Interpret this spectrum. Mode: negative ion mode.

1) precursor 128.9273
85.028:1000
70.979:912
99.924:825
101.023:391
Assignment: Reads as inorganic or metal-containing ion. The spectrum may be mixed. Retention time: 16.0 min. Energy setting: 21.5.

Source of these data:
Source: Solanum lycopersicum
Acquired on: Thermo Q Exactive Plus Orbitrap
Sample metadata: material: roots; extract: isopropanol/chloroform/methanol lipid extraction; strain: Moneymaker; treatment: hypoxia (48 h waterlogging); method: C30 reversed phase, negative mode; chromatography: Reversed phase; Thermo Accucore C30 (150 x 2.1mm,2.6um)
Project: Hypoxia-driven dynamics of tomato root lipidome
